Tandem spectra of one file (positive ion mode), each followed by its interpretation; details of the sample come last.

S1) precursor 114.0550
56.0499   999 = C3H6N+ loss of C2H2O2
59.0134   161 = C2H3O2+ loss of C3H5N
86.0598   159 = C4H8NO+ loss of CO
58.0294   119 = C2H4NO+ loss of C3H4O
42.0344   71 = C2H4N+ loss of C3H4O2
44.0505   48 = C2H6N+ loss of C3H2O2
41.0389   32
114.0548   26 = C5H8NO2+ (precursor)
58.0655   25
42.0467   24
Call: C5H8NO2+; most likely C5H7NO2 as [M+H]+. No structure assigned. Observed at 59.5 min.
Structure candidates for C5H7NO2 [M+H]+, most likely first: N-Methylsuccinimide, CN1C(=O)CCC1=O: 0.18 | 2-ethylidene-1,3-oxazolidin-4-one, CC=C1NC(=O)CO1: 0.03 | something else: 0.79

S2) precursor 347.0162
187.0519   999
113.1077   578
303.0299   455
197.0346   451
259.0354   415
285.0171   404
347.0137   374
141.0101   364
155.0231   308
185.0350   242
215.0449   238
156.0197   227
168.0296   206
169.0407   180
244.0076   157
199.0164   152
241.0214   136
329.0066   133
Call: Mass differences fit H2O to 329.0066. Low-mass fragments fit 113.1077 C6H13N2+. Observed at 60.1 min.

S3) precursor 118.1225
59.0735   999
58.0655   615 = C3H8N+ loss of C3H8O
72.0812   123 = C4H10N+ loss of C2H6O
44.0504   110 = C2H6N+ loss of C4H10O
45.0343   73 = C2H5O+ loss of C4H11N
86.0962   72 = C5H12N+ loss of CH4O
118.1227   40 = C6H16NO+ (precursor)
74.0953   28
Call: [M+H]+ of C6H15NO, probably N,N-Diethylethanolamine, CCN(CC)CCO. Class: Organonitrogen compounds. Observed at 59.3 min.
Structure candidates for C6H15NO [M+H]+, most likely first: N,N-Diethylethanolamine, CCN(CC)CCO: 0.79 | something else: 0.21

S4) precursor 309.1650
130.0863   999 = C6H12NO2+
128.0716   999 = C6H10NO2+
86.0596   799 = C4H8NO+
256.1128   743
110.0571   636
105.0704   632 = C8H9+
249.1316   582 = C11H21O6+ loss of CH4N2O
121.0645   524 = C8H9O+
93.0711   455
81.0339   352 = C5H5O+
98.0596   299 = C5H8NO+
148.1159   274
163.1076   232 = C6H15N2O3+
84.0804   180 = C5H10N+
291.1582   107
225.1200   84
234.9774   57
86.1044   32
Call: [M+H]+ of C12H24N2O7; a weak lead is fructosyl-lysine, NC(CCCCNCC(=O)C(O)C(O)C(O)CO)C(=O)O or something close to it. Observed at 59.6 min.
Structure candidates for C12H24N2O7 [M+H]+, most likely first: fructosyl-lysine, NC(CCCCNCC(=O)C(O)C(O)C(O)CO)C(=O)O: 0.44 | something else: 0.56

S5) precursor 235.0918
102.0551   999 = C4H8NO2+ (piece *CCNCC(=O)O)
56.0498   654 = C3H6N+
132.0646   424 = C5H10NO3+
160.0589   246
189.0847   191
74.0608   96 = C3H8NO+
114.0539   81 = C5H8NO2+
86.0591   53 = C4H8NO+
193.1119   41
67.0544   38
145.0946   25
Call: [M+H]+ of C8H14N2O6, probably Ethylenediaminetriacetic acid, O=C(O)CNCCN(CC(=O)O)CC(=O)O. Class: Carboxylic acids and derivatives. Observed at 60.8 min.
Structure candidates for C8H14N2O6 [M+H]+, most likely first: Ethylenediaminetriacetic acid, O=C(O)CNCCN(CC(=O)O)CC(=O)O: 0.70 | something else: 0.30

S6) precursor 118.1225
59.0732   999
58.0651   751 = C3H8N+ loss of C3H8O
44.0505   689 = C2H6N+ loss of C4H10O
72.0797   483 = C4H10N+ loss of C2H6O
100.1121   384 = C6H14N+ loss of H2O
45.0336   273 = C2H5O+ loss of C4H11N
46.0651   209 = C2H8N+ loss of C4H8O
74.0968   149 = C4H12N+ loss of C2H4O
86.0963   92 = C5H12N+ loss of CH4O
Call: [M+H]+ of C6H15NO, probably N,N-Diethylethanolamine, CCN(CC)CCO. Class: Organonitrogen compounds. Observed at 59.9 min.
Structure candidates for C6H15NO [M+H]+, most likely first: N,N-Diethylethanolamine, CCN(CC)CCO: 0.80 | something else: 0.20

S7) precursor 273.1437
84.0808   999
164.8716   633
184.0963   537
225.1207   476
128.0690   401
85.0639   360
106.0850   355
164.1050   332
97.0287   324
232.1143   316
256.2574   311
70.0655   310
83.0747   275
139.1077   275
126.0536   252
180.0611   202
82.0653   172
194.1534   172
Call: Ion formula C12H21N2O5+; adduct and structure open. A better scan would help confirm this. Observed at 60.6 min.

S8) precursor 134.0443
42.0346   999 = C2H4N+ loss of C2H4O4
60.0448   447 = C2H6NO+ loss of C2H2O3
88.0388   158 = C3H6NO2+ loss of CH2O2
56.0501   96 = C3H6N+ loss of CH2O4
45.0340   92 = C2H5O+ loss of C2H3NO3
43.0375   81
74.0606   79
75.0625   44
47.0379   32
76.0660   29
102.0528   20
Call: [M+H]+ of C4H7NO4, probably Iminodiacetic acid, O=C(O)CNCC(=O)O. Class: Carboxylic acids and derivatives. Observed at 59.7 min.
Structure candidates for C4H7NO4 [M+H]+, most likely first: Iminodiacetic acid, O=C(O)CNCC(=O)O: 0.75 | something else: 0.25

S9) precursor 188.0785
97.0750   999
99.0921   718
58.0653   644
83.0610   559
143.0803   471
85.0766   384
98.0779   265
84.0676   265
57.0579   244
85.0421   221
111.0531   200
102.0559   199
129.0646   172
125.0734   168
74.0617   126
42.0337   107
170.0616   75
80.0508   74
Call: Low-mass fragments fit 85.0766 C4H9N2+, 83.0610 C4H7N2+, 58.0653 C3H8N+, 42.0337 C2H4N+. Observed at 59.8 min.

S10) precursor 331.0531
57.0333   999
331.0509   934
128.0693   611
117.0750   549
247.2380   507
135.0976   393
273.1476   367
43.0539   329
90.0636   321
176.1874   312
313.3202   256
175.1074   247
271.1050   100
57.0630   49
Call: Low-mass fragments fit 57.0333 C3H5O+, 43.0539 C3H7+. Observed at 59.2 min.

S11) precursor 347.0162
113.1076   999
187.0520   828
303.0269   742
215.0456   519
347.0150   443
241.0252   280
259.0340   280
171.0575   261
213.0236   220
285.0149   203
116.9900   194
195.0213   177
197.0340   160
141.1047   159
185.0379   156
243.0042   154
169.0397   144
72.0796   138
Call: Best ion formula, uncertain: C12H7ClF3N4O3+. A better scan would help confirm this. Observed at 59.3 min.

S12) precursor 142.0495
68.0497   999 = C4H6N+ loss of C2H2O3
96.0439   779 = C5H6NO+ loss of CH2O2
114.0562   625
86.0600   597 = C4H8NO+ loss of C2O2
56.0503   196 = C3H6N+ loss of C3H2O3
55.0180   188 = C3H3O+ loss of C3H5NO2
41.0388   169 = C3H5+
97.0726   148
82.0269   65
69.0829   39
Call: C6H8NO3+; most likely C6H7NO3 as [M+H]+. No structure assigned. Observed at 60.0 min.

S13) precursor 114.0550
56.0498   999 = C3H6N+ loss of C2H2O2
59.0139   271
86.0602   215 = C4H8NO+ loss of CO
42.0342   189 = C2H4N+ loss of C3H4O2
114.0569   55
58.0295   54 = C2H4NO+ loss of C3H4O
Call: C5H8NO2+; most likely C5H7NO2 as [M+H]+. No structure assigned. Observed at 60.7 min.
Structure candidates for C5H7NO2 [M+H]+, most likely first: N-Methylsuccinimide, CN1C(=O)CCC1=O: 0.18 | 2-ethylidene-1,3-oxazolidin-4-one, CC=C1NC(=O)CO1: 0.03 | something else: 0.79

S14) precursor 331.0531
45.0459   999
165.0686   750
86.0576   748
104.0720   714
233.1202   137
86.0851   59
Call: Ion formula C10H16KN2O8+; adduct and structure open. This ion alone may not settle the call. Observed at 61.0 min.

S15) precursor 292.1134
132.0654   999 = C5H10NO3+
160.0602   961 = C6H10NO4+
159.0770   113 = C6H11N2O3+
88.0391   112 = C3H6NO2+
114.0543   111 = C5H8NO2+
86.0604   91 = C4H8NO+
130.0500   54 = C5H8NO3+
74.0605   44 = C3H8NO+
60.0449   43 = C2H6NO+
102.0551   38
247.0972   21
Call: [M+H]+ of C10H17N3O7; best candidate, uncertain: NC(=O)CN(CCN(CC(=O)O)CC(=O)O)CC(=O)O. Class: Carboxylic acids and derivatives. Observed at 60.9 min.
Structure candidates for C10H17N3O7 [M+H]+, most likely first: NC(=O)CN(CCN(CC(=O)O)CC(=O)O)CC(=O)O: 0.69 | something else: 0.31

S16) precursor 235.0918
102.0551   999 = C4H8NO2+ (piece *CCNCC(=O)O)
56.0500   776 = C3H6N+
132.0655   487 = C5H10NO3+
160.0602   242 = C6H10NO4+ (piece *CCN(CC(=O)O)CC(=O)O)
189.0847   112
86.0607   94 = C4H8NO+
88.0401   52 = C3H6NO2+
114.0548   44 = C5H8NO2+
74.0606   43 = C3H8NO+
235.0925   41 = C8H15N2O6+ (precursor)
104.0703   38
60.0448   31
134.0421   26
42.0348   24
130.0726   23
Call: [M+H]+ of C8H14N2O6, probably Ethylenediaminetriacetic acid, O=C(O)CNCCN(CC(=O)O)CC(=O)O. Class: Carboxylic acids and derivatives. Observed at 59.6 min.
Structure candidates for C8H14N2O6 [M+H]+, most likely first: Ethylenediaminetriacetic acid, O=C(O)CNCCN(CC(=O)O)CC(=O)O: 0.70 | something else: 0.30

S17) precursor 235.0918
102.0550   999 = C4H8NO2+ (piece *CCNCC(=O)O)
56.0499   819 = C3H6N+
132.0651   361 = C5H10NO3+
160.0594   165 = C6H10NO4+ (piece *CCN(CC(=O)O)CC(=O)O)
114.0553   101 = C5H8NO2+
86.0607   101 = C4H8NO+
189.0860   62 = C7H13N2O4+ loss of CH2O2
74.0602   52 = C3H8NO+
88.0389   42 = C3H6NO2+
60.0449   31
217.0835   23
143.0803   22
Call: [M+H]+ of C8H14N2O6, probably Ethylenediaminetriacetic acid, O=C(O)CNCCN(CC(=O)O)CC(=O)O. Class: Carboxylic acids and derivatives. Observed at 59.0 min.
Structure candidates for C8H14N2O6 [M+H]+, most likely first: Ethylenediaminetriacetic acid, O=C(O)CNCCN(CC(=O)O)CC(=O)O: 0.70 | something else: 0.30

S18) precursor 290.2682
290.2681   999 = C16H36NO3+ (precursor)
242.2466   528 = C15H32NO+ loss of CH4O2
44.0488   264 = C2H6N+
74.0608   260 = C3H8NO+
73.0300   189
71.0844   160 = C5H11+
160.0597   150
201.1386   122
189.0876   120
88.0748   116 = C4H10NO+
130.0493   113
102.0550   105 = C4H8NO2+
111.9799   102
152.0022   100
143.0774   93
132.0625   88
130.0834   87
262.1503   76
Call: Best ion formula, uncertain: C16H36NO3+. Observed at 61.0 min.
Structure candidates, most likely first: 16-hydroxypalmitic acid, O=C(O)CCCCCCCCCCCCCCCO as [M+NH4]+: 0.08 | N,N-bis(2-hydroxyethyl)dodecan-1-amine oxide, CCCCCCCCCCCC[N+]([O-])(CCO)CCO as [M+H]+: 0.04 | something else: 0.88

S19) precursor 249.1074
116.0704   999 = C5H10NO2+
132.0658   195 = C5H10NO3+
44.0503   148 = C2H6N+
70.0652   113 = C4H8N+
86.0603   102 = C4H8NO+
160.0570   67
102.0537   46 = C4H8NO2+
161.0596   43
57.0694   36
142.9823   22
174.0760   21
Call: [M+H]+ of C9H16N2O6; a weak lead is 2-[2-[bis(carboxymethyl)amino]ethyl-methylamino]acetic acid, CN(CCN(CC(=O)O)CC(=O)O)CC(=O)O or something close to it. Class: Carboxylic acids and derivatives. Observed at 60.4 min.
Structure candidates for C9H16N2O6 [M+H]+, most likely first: 2-[2-[bis(carboxymethyl)amino]ethyl-methylamino]acetic acid, CN(CCN(CC(=O)O)CC(=O)O)CC(=O)O: 0.30 | CC(NCCN(CC(=O)O)CC(=O)O)C(=O)O (in silico): 0.06 | something else: 0.64

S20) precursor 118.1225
59.0733   999
58.0655   616 = C3H8N+ loss of C3H8O
72.0811   149 = C4H10N+ loss of C2H6O
44.0504   144 = C2H6N+ loss of C4H10O
100.1126   72 = C6H14N+ loss of H2O
45.0346   62
86.0962   52 = C5H12N+ loss of CH4O
74.0965   37
118.1228   35 = C6H16NO+ (precursor)
Call: [M+H]+ of C6H15NO, probably N,N-Diethylethanolamine, CCN(CC)CCO. Class: Organonitrogen compounds. Observed at 60.9 min.
Structure candidates for C6H15NO [M+H]+, most likely first: N,N-Diethylethanolamine, CCN(CC)CCO: 0.80 | something else: 0.20

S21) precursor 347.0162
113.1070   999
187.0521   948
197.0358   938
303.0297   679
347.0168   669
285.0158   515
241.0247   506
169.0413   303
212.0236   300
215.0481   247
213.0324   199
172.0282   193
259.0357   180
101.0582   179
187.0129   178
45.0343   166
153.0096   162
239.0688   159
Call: Low-mass fragments fit 113.1070 C6H13N2+, 45.0343 C2H5O+. Observed at 60.8 min.

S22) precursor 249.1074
116.0706   999 = C5H10NO2+
132.0646   216 = C5H10NO3+
44.0503   170 = C2H6N+
160.0598   106 = C6H10NO4+ loss of C3H7NO2
70.0651   73 = C4H8N+
88.0390   55 = C3H6NO2+
102.0558   42 = C4H8NO2+
88.0746   31
56.0500   26
45.0332   25
193.1202   24
60.0433   23
117.0722   23
86.0592   23
151.9102   22
134.0700   21
Call: [M+H]+ of C9H16N2O6; a weak lead is 2-[2-[bis(carboxymethyl)amino]ethyl-methylamino]acetic acid, CN(CCN(CC(=O)O)CC(=O)O)CC(=O)O or something close to it. Class: Carboxylic acids and derivatives. Observed at 61.0 min.
Structure candidates for C9H16N2O6 [M+H]+, most likely first: 2-[2-[bis(carboxymethyl)amino]ethyl-methylamino]acetic acid, CN(CCN(CC(=O)O)CC(=O)O)CC(=O)O: 0.30 | CC(NCCN(CC(=O)O)CC(=O)O)C(=O)O (in silico): 0.06 | something else: 0.64

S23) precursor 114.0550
56.0500   999 = C3H6N+ loss of C2H2O2
86.0604   200 = C4H8NO+ loss of CO
58.0291   195 = C2H4NO+ loss of C3H4O
59.0132   131 = C2H3O2+ loss of C3H5N
42.0346   37
41.0394   29
Call: C5H8NO2+; most likely C5H7NO2 as [M+H]+. No structure assigned. Observed at 60.1 min.
Structure candidates for C5H7NO2 [M+H]+, most likely first: N-Methylsuccinimide, CN1C(=O)CCC1=O: 0.18 | 2-ethylidene-1,3-oxazolidin-4-one, CC=C1NC(=O)CO1: 0.03 | something else: 0.79

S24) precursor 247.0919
132.0649   999 = C5H10NO3+
160.0589   587
88.0383   344 = C3H6NO2+
124.0872   318
56.0498   166 = C3H6N+
60.0442   114 = C2H6NO+
146.0464   97
102.0547   91 = C4H8NO2+
86.0601   87 = C4H8NO+
143.0770   76
58.0659   69 = C3H8N+
116.0689   69
114.0543   58 = C5H8NO2+
42.0345   55 = C2H4N+
104.0706   46 = C4H10NO2+
74.0602   45 = C3H8NO+
118.0523   35
188.0812   34
Call: C9H15N2O6+; most likely C9H14N2O6 as [M+H]+. No structure assigned. Class: Carboxylic acids and derivatives. Observed at 59.1 min.
Structure candidates, most likely first: O=C(O)CN(CO)CCN(CC(=O)O)CC(=O)O as [M+H-H2O]+: 0.17 | O=C(O)CN(CCN1COC(=O)C1)CC(=O)O as [M+H]+ (in silico): 0.11 | C=[N+](CCN(CC(=O)O)CC(=O)O)CC(=O)O as [M]+: 0.04 | something else: 0.68

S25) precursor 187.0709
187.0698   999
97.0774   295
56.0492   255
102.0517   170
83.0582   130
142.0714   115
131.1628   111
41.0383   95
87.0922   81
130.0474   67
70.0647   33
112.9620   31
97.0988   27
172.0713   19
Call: Best ion formula, uncertain: C7H11N2O4+. A better scan would help confirm this. Observed at 59.9 min.

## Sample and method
Organism: Homo sapiens
Acquired on: 6545 Q-TOF LC/MS
Dose: 15 uL injection
Data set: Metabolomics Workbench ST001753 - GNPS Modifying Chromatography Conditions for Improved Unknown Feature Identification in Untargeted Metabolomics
